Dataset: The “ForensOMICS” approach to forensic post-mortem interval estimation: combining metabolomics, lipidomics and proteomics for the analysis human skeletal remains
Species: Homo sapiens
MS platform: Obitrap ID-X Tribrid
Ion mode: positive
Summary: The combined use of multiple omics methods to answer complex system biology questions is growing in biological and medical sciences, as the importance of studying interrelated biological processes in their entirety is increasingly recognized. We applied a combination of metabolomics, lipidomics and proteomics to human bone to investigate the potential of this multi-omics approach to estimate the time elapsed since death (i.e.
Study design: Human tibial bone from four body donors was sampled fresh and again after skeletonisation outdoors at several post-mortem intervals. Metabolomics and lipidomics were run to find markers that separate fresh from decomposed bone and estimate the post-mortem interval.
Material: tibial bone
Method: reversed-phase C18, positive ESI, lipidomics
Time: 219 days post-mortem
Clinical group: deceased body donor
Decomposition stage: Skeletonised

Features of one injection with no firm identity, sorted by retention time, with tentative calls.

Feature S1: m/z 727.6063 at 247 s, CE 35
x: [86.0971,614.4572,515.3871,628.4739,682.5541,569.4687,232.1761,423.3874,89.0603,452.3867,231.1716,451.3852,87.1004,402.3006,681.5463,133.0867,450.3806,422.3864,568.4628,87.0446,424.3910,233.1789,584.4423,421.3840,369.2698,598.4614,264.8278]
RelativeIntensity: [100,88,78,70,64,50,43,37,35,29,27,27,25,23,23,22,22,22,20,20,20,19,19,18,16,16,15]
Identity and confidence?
By mass alone: 89.0603 C4H9O2+, 87.0446 C4H7O2+. Possible markers: 89.0603 (polyethylene glycol unit). The spectrum may be mixed.

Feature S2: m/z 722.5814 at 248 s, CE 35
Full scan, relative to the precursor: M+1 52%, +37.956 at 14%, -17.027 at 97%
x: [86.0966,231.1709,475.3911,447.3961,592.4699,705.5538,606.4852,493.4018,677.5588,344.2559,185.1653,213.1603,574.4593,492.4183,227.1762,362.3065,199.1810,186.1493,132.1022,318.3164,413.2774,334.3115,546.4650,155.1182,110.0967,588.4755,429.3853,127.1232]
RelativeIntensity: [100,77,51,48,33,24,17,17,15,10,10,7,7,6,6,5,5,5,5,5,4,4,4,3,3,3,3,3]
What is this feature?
Ion C40H76N5O6+, likely [M+NH4]+ of C40H72N4O6; structure open. Estimated probability 0.73.
Peak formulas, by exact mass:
  705.5538 C40H73N4O6+ (loss of NH3)
  677.5588 C39H73N4O5+ (loss of CH3NO)
  606.4852 C35H64N3O5+
  592.4699 C34H62N3O5+
  574.4593 C34H60N3O4+
  493.4018 C29H53N2O4+
  475.3911 C29H51N2O3+
  447.3961 C28H51N2O2+
  362.3065 C23H40NO2+
  334.3115 C22H40NO+
  318.3164 C22H40N+
  231.1709 C11H23N2O3+
  227.1762 C12H23N2O2+
  213.1603 C11H21N2O2+
  199.1810 C11H23N2O+
  186.1493 C10H20NO2+
  185.1653 C10H21N2O+
  132.1022 C6H14NO2+
  86.0966 C5H12N+

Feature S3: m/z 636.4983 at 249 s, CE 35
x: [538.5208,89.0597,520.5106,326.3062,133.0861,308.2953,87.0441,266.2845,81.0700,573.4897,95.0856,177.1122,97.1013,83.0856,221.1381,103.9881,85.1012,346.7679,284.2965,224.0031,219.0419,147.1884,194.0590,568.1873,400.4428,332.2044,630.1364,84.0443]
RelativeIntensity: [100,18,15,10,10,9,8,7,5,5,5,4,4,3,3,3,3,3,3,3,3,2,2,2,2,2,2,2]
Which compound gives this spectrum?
Ion C34H71NO7P+, likely [M+H]+ of C34H70NO7P; structure open. Class: Sphingolipids. Estimated probability 0.86. The spectrum may be mixed.
Peak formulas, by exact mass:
  538.5208 C34H68NO3+ (loss of H3PO4)
  326.3062 C20H40NO2+
  308.2953 C20H38NO+
  266.2845 C18H36N+
  95.0856 C7H11+
  87.0441 C4H7O2+
  81.0700 C6H9+

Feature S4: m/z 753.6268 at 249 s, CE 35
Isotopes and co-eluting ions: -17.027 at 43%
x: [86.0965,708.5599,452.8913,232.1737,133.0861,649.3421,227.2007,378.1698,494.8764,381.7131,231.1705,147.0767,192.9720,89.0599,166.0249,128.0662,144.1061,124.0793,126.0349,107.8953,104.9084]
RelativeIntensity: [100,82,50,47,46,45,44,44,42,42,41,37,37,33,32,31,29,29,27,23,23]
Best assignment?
By mass alone: 166.0249 C6H4N3O3+, 147.0767 C5H11N2O3+, 89.0599 C4H9O2+, 86.0965 C5H12N+. Possible markers: 89.0599 (polyethylene glycol unit), 86.0965 (leucine or isoleucine immonium).

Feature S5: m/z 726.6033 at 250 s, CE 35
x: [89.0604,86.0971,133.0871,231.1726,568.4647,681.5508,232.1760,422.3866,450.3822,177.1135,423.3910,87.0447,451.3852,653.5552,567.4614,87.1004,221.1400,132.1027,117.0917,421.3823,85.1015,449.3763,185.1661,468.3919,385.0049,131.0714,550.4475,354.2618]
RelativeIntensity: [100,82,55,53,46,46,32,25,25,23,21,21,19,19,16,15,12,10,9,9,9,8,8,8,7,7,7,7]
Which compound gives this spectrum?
By mass alone: 87.0447 C4H7O2+, 85.1015 C6H13+. The spectrum may be mixed.

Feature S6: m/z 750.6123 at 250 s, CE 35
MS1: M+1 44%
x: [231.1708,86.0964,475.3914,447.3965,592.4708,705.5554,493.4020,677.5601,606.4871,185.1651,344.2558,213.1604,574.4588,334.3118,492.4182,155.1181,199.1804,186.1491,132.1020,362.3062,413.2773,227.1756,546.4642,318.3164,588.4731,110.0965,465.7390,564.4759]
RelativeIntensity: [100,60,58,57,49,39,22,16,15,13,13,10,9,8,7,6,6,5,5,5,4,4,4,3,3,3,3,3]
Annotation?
By mass alone: 155.1181 C8H15N2O+, 132.1020 C6H14NO2+, 86.0964 C5H12N+. Possible markers: 86.0964 (leucine or isoleucine immonium).

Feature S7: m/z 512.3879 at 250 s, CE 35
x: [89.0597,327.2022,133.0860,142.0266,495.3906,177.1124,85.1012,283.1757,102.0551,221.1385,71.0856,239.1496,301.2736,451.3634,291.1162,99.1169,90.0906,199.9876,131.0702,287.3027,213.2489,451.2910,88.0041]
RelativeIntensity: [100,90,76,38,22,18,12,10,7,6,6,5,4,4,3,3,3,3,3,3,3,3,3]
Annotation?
By mass alone: 102.0551 C4H8NO2+, 89.0597 C4H9O2+, 85.1012 C6H13+, 71.0856 C5H11+. Possible markers: 89.0597 (polyethylene glycol unit). The spectrum may be mixed.

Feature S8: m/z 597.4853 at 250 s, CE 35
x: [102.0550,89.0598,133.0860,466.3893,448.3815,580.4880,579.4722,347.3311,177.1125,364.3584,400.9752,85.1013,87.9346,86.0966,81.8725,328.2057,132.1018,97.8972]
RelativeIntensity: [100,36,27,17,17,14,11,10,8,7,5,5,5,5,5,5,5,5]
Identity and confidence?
By mass alone: 102.0550 C4H8NO2+, 89.0598 C4H9O2+, 86.0966 C5H12N+, 85.1013 C6H13+. Possible markers: 89.0598 (polyethylene glycol unit). The spectrum may be mixed.

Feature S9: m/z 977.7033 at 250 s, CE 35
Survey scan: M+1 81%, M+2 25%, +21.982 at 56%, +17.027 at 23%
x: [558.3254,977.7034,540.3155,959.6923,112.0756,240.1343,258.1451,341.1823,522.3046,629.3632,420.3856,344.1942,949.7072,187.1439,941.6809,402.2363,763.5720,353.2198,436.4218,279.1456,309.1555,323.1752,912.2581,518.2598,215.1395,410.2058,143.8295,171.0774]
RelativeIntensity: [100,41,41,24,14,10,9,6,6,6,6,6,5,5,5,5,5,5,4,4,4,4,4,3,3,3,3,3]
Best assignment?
Losses from the precursor: H2O to 959.6923. By mass alone: 112.0756 C6H10NO+.

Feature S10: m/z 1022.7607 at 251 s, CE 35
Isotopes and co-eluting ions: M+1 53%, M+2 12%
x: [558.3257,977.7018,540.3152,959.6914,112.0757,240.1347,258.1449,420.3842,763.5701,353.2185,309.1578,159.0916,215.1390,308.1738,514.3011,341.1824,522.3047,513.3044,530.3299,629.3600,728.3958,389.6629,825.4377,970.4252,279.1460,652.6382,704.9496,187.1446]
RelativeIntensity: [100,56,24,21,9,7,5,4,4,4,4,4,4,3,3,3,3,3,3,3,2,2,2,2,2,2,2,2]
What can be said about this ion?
Losses from the precursor: C2H7N to 977.7018. By mass alone: 112.0757 C6H10NO+.

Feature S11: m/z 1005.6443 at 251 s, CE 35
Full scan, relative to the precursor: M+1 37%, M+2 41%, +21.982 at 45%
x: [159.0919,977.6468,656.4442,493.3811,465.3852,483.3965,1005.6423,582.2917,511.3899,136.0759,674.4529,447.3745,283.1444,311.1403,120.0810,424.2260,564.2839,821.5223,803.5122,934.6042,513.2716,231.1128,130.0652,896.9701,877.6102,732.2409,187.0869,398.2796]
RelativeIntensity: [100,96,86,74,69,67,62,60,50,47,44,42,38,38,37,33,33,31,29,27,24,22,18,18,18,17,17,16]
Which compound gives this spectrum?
Losses from the precursor: CO to 977.6468. By mass alone: 159.0919 C10H11N2+, 136.0759 C8H10NO+, 130.0652 C9H8N+, 120.0810 C8H10N+. Possible markers: 159.0919 (tryptophan immonium), 136.0759 (tyrosine immonium), 130.0652 (indole methylene).

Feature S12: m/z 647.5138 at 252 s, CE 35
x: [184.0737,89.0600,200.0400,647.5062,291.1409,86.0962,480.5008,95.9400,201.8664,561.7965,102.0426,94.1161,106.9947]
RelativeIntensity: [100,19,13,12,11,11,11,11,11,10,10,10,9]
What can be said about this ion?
By mass alone: 89.0600 C4H9O2+, 86.0962 C5H12N+. Possible markers: 89.0600 (polyethylene glycol unit). The spectrum may be mixed.

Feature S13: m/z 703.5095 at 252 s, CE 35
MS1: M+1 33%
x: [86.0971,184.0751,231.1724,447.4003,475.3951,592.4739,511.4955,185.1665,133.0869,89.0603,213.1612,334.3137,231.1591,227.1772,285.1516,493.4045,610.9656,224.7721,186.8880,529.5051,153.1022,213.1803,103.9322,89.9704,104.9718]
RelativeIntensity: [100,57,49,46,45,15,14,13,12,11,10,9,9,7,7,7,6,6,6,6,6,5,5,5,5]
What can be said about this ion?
By mass alone: 153.1022 C8H13N2O+, 89.0603 C4H9O2+.

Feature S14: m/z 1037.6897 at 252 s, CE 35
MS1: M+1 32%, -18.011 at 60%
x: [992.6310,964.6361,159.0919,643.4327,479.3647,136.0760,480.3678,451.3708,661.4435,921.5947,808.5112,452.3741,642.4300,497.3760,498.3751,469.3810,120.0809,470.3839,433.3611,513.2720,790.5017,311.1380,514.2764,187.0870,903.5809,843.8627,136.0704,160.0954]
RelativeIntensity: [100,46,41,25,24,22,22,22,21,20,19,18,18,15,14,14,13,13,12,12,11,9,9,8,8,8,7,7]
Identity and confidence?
Losses from the precursor: C2H7N to 992.6310. By mass alone: 159.0919 C10H11N2+, 136.0760 C8H10NO+, 120.0809 C8H10N+. Possible markers: 159.0919 (tryptophan immonium), 136.0760 (tyrosine immonium).

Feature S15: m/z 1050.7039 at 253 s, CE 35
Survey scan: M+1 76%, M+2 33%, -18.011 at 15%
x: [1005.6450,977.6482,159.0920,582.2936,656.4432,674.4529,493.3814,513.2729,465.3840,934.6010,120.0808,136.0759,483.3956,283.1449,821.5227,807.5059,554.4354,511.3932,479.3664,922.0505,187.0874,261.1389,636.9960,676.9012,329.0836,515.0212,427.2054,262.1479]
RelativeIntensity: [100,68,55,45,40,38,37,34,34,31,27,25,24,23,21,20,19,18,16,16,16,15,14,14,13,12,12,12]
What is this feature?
Losses from the precursor: C2H7N to 1005.6450. By mass alone: 159.0920 C10H11N2+, 136.0759 C8H10NO+, 120.0808 C8H10N+. Possible markers: 159.0920 (tryptophan immonium), 136.0759 (tyrosine immonium), 120.0808 (phenylalanine immonium).

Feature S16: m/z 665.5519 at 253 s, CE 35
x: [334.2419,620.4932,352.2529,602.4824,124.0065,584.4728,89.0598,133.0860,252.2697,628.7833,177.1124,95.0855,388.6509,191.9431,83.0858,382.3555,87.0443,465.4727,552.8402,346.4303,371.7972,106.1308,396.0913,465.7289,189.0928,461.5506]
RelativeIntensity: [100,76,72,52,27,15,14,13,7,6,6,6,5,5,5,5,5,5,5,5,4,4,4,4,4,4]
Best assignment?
Losses from the precursor: C2H7N to 620.4932. By mass alone: 95.0855 C7H11+, 89.0598 C4H9O2+. The spectrum may be mixed.

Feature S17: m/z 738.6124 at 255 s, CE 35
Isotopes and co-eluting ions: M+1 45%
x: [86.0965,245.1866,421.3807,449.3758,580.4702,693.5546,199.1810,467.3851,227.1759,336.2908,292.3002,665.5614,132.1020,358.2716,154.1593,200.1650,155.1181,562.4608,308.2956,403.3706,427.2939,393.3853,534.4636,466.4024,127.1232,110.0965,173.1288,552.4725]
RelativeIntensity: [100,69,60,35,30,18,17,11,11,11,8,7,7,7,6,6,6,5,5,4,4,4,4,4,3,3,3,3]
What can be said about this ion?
Losses from the precursor: C2H7N to 693.5546. By mass alone: 155.1181 C8H15N2O+, 154.1593 C10H20N+, 132.1020 C6H14NO2+, 86.0965 C5H12N+. Possible markers: 86.0965 (leucine or isoleucine immonium).

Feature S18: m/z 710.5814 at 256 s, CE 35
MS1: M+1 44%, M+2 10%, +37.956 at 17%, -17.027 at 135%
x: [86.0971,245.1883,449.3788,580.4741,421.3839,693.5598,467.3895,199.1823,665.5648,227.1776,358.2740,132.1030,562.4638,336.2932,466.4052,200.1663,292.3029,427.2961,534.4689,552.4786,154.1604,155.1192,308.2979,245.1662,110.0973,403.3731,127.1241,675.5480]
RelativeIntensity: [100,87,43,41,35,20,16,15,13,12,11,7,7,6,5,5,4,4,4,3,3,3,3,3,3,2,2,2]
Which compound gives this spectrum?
Ion C39H76N5O6+, likely [M+NH4]+ of C39H72N4O6; structure open. This ion alone may not settle the call. Estimated probability 0.83.
Peak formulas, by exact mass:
  358.2740 C23H36NO2+
  245.1883 C15H23N3+•
  132.1030 C6H14NO2+
  86.0971 C5H12N+

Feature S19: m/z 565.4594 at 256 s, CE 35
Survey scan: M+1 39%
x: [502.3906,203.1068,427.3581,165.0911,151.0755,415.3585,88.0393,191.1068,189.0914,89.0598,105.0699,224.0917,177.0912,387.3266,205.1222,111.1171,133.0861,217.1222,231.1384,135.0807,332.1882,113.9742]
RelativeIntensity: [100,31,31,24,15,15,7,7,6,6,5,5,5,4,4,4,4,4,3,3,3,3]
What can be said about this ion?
Ranked ion formulas (unconfirmed): C33H61N2O5+ (score 0.83, explains 91%). Under C33H61N2O5+: peaks explained: 502.3906 C31H52NO4+, 415.3585 C28H47O2+, 387.3266 C26H43O2+, 224.0917 C11H14NO4+, 203.1068 C13H15O2+, 191.1068 C12H15O2+, 189.0914 C12H13O2+, 177.0912 C11H13O2+, 165.0911 C10H13O2+, 151.0755 C9H11O2+, 105.0699 C8H9+, 88.0393 C3H6NO2+.
